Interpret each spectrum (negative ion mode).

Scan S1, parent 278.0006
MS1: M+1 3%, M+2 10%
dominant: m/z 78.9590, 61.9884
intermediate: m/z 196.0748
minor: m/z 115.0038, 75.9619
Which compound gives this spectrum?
Formula candidates: C7H9N3O5PS- 0.58. RT 468 s. Energy setting: 77.

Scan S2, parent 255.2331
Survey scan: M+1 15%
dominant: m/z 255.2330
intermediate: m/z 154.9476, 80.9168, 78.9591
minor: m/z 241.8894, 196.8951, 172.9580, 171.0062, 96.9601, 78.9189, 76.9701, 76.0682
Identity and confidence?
Ion formula probably C16H31O2-. RT 468 s. Energy setting: 77.

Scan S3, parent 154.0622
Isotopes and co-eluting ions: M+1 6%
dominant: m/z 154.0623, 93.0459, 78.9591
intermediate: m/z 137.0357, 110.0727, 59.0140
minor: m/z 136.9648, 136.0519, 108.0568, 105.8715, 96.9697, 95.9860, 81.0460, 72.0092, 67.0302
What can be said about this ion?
Ion formula C6H8N3O2-; adduct and structure open. RT 468 s. Energy setting: 77.

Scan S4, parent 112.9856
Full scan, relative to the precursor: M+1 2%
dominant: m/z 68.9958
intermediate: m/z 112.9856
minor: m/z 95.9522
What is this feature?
Likely Trifluoroacetic acid, O=C(O)C(F)(F)F (C2HF3O2, [M-H]-). Likely class: Carboxylic acids and derivatives. (p = 0.81). RT 469 s. Energy setting: 77.
Structure candidates for C2HF3O2 [M-H]-, most likely first: Trifluoroacetic acid, O=C(O)C(F)(F)F, p=0.81 | other, p=0.19
Peak assignments: m/z 68.9958 CF3- | m/z 112.9856 C2F3O2- (precursor)

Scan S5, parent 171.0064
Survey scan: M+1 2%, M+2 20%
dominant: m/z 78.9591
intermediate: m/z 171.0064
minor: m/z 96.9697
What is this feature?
[M-H]- of C3H9O6P; best candidate, uncertain: Glycerol 3-phosphate, O=P(O)(O)OCC(O)CO. (p = 0.53). RT 469 s. Energy setting: 77.
Structure candidates for C3H9O6P [M-H]-, most likely first: Glycerol 3-phosphate, O=P(O)(O)OCC(O)CO, p=0.53 | Glycerol 2-phosphate, O=P(O)(O)OC(CO)CO, p=0.23 | other, p=0.24
Peak assignments: m/z 78.9591 O3P- | m/z 96.9697 H2O4P- | m/z 171.0064 C3H8O6P- (precursor)

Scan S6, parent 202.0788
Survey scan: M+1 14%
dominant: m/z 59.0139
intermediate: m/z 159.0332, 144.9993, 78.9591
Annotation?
Ion formula C12H13NP-; adduct and structure open. May be an in-source fragment. Some main peaks are unassigned, so the spectrum may be mixed. RT 469 s. Energy setting: 77.

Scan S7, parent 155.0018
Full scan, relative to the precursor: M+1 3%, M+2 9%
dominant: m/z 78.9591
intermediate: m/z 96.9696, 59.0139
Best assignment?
Likely inorganic or metal-containing ion. (p = 0.80). RT 470 s. Energy setting: 77.

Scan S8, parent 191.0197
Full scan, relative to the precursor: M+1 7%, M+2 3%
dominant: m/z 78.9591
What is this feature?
Ion formula probably C6H7O7-. Some main peaks are unassigned, so the spectrum may be mixed. RT 471 s. Energy setting: 77.

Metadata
Species: Mus musculus
MS platform: Thermo orbitrap exploris 240
Run details: material: differentiated brown adipocytes; time: 2 h; treatment: 13C-labelled BCAA (Leu, Ile, Val) tracer; genotype: control (empty vector); chromatography: HILIC; ACQUITY UPLC BEH Amide (100 × 2.1mm, 1.7um); Cell
Study: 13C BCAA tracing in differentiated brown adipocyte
